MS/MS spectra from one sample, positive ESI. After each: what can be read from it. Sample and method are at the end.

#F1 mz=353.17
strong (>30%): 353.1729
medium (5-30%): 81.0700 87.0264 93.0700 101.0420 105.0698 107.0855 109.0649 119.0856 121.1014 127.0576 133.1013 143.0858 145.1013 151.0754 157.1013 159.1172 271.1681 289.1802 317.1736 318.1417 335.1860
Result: Low-mass fragments fit 159.1172 C12H15+, 105.0698 C8H9+, 81.0700 C6H9+. Retention time: 7.8 min.

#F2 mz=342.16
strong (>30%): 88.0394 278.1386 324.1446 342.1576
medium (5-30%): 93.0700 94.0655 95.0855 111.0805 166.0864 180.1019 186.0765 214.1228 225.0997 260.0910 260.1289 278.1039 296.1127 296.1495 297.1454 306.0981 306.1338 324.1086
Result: Reads as metal adduct ion. (p = 0.53). Retention time: 2.6 min.

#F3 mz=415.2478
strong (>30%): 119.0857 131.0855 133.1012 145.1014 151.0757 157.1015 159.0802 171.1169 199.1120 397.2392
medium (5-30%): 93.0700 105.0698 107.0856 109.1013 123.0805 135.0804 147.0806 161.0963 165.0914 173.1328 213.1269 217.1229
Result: Low-mass fragments fit 171.1169 C13H15+, 151.0757 C9H11O2+, 119.0857 C9H11+. Retention time: 8.2 min.

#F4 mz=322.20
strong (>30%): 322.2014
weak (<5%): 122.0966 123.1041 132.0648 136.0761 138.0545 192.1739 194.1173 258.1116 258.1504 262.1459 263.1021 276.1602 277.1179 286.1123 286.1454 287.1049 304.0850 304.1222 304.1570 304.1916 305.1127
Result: Low-mass fragments fit 136.0761 C8H10NO+, 122.0966 C8H12N+. Retention time: 0.7 min.

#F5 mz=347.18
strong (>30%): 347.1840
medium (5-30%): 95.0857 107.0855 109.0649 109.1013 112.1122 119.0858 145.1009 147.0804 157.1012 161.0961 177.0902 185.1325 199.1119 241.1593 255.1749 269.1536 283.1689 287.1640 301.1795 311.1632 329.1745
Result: Low-mass fragments fit 119.0858 C9H11+, 107.0855 C8H11+, 95.0857 C7H11+. Retention time: 7.9 min.

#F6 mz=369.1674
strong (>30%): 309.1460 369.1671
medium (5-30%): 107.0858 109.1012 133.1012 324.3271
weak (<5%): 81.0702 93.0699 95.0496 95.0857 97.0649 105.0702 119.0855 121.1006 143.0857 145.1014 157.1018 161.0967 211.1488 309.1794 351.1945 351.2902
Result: Low-mass fragments fit 109.1012 C8H13+, 107.0858 C8H11+. Retention time: 9.7 min.

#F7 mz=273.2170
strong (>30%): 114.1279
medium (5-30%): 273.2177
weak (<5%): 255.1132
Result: Low-mass fragments fit 114.1279 C7H16N+. Retention time: 4.0 min.

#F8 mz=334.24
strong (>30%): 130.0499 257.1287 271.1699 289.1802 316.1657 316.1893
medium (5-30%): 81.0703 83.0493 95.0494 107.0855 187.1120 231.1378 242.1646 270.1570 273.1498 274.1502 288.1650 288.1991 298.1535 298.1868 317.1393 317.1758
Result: Low-mass fragments fit 130.0499 C5H8NO3+, 107.0855 C8H11+, 95.0494 C6H7O+. Retention time: 7.2 min.

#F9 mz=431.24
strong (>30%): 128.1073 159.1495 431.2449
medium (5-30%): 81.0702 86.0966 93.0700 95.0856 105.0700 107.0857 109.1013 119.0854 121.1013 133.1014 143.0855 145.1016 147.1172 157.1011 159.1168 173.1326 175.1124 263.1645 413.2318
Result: Low-mass fragments fit 159.1495 C8H19N2O+, 128.1073 C7H14NO+, 86.0966 C5H12N+. Retention time: 9.5 min.

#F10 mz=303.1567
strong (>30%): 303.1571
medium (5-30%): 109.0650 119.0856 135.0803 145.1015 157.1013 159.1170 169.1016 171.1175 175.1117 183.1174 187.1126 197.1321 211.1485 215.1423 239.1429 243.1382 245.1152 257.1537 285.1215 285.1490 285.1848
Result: Low-mass fragments fit 159.1170 C12H15+, 135.0803 C9H11O+, 119.0856 C9H11+. Retention time: 7.0 min.

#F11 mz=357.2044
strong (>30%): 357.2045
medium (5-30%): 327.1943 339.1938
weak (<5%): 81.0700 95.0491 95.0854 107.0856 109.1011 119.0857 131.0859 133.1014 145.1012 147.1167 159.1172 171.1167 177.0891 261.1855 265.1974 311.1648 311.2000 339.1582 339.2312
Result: Low-mass fragments fit 147.1167 C11H15+, 119.0857 C9H11+, 107.0856 C8H11+. Retention time: 9.0 min.

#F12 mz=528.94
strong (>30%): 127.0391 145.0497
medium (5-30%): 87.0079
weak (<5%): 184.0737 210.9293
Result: Low-mass fragments fit 145.0497 C6H9O4+, 127.0391 C6H7O3+, 87.0079 C3H3O3+. Retention time: 7.5 min.

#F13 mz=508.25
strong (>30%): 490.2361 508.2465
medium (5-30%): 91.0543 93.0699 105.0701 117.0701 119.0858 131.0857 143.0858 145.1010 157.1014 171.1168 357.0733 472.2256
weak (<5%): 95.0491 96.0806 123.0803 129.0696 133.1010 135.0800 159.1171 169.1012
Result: Low-mass fragments fit 171.1168 C13H15+, 131.0857 C10H11+, 105.0701 C8H9+. Retention time: 7.2 min.

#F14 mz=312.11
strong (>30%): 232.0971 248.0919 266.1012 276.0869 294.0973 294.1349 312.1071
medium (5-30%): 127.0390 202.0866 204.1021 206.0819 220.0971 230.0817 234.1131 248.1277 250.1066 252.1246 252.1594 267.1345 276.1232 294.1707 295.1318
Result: Low-mass fragments fit 127.0390 C6H7O3+. Retention time: 2.8 min.

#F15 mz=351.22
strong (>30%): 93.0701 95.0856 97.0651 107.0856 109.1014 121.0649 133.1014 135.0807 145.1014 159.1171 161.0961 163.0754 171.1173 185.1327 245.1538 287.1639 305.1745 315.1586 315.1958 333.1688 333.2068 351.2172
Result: Low-mass fragments fit 135.0807 C9H11O+, 121.0649 C8H9O+, 109.1014 C8H13+. Retention time: 7.5 min.

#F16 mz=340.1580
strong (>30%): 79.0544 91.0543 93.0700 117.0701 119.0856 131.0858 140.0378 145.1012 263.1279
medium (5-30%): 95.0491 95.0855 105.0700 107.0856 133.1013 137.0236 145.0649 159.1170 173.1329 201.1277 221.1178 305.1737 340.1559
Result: Low-mass fragments fit 131.0858 C10H11+, 117.0701 C9H9+, 91.0543 C7H7+. Retention time: 7.9 min.

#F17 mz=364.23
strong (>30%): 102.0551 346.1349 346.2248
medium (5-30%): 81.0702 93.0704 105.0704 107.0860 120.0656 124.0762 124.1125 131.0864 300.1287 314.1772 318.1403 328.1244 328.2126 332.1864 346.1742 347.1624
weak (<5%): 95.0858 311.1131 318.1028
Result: Low-mass fragments fit 124.1125 C8H14N+, 120.0656 C4H10NO3+, 102.0551 C4H8NO2+. Retention time: 3.2 min.

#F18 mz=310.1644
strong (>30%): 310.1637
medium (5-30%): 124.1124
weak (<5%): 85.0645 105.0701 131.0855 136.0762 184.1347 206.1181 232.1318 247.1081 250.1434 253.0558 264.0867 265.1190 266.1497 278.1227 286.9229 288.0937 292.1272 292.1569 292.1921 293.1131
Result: Low-mass fragments fit 136.0762 C8H10NO+, 124.1124 C8H14N+, 105.0701 C8H9+. Retention time: 0.7 min.

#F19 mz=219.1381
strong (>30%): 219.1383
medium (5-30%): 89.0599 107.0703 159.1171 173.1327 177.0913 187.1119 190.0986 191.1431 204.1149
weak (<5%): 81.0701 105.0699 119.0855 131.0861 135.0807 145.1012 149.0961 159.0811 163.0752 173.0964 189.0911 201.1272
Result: Low-mass fragments fit 173.1327 C13H17+, 159.1171 C12H15+, 89.0599 C4H9O2+. Retention time: 9.5 min.

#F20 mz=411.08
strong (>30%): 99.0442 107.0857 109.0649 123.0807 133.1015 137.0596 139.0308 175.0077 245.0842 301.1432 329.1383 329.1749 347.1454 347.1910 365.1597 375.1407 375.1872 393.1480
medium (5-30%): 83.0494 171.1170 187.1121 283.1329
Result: Low-mass fragments fit 123.0807 C8H11O+, 109.0649 C7H9O+, 107.0857 C8H11+. Retention time: 5.8 min.

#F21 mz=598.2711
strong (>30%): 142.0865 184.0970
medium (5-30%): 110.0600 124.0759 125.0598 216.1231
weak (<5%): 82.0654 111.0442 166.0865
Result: Low-mass fragments fit 142.0865 C7H12NO2+, 125.0598 C7H9O2+, 124.0759 C7H10NO+. Retention time: 2.8 min.

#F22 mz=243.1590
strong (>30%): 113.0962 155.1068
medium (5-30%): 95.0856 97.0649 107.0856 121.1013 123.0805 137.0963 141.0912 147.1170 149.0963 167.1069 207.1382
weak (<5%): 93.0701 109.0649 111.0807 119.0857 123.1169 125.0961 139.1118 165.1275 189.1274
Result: Low-mass fragments fit 155.1068 C9H15O2+, 123.0805 C8H11O+, 113.0962 C7H13O+. Retention time: 5.4 min.

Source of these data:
Source given for the study: environmental samples
MS platform: Q Exactive
Study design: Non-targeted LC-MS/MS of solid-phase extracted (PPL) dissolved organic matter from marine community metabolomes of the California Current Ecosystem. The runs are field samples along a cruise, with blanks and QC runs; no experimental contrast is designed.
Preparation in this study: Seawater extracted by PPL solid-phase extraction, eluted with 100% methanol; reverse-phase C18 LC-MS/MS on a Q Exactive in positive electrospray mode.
Run details: latitude and longitude as deposited: 34.85 N, 121.51 W; extract: PPL solid-phase extraction, methanol elution; method: C18 reverse phase, positive ESI, Q Exactive; material: seawater dissolved organic matter
Project: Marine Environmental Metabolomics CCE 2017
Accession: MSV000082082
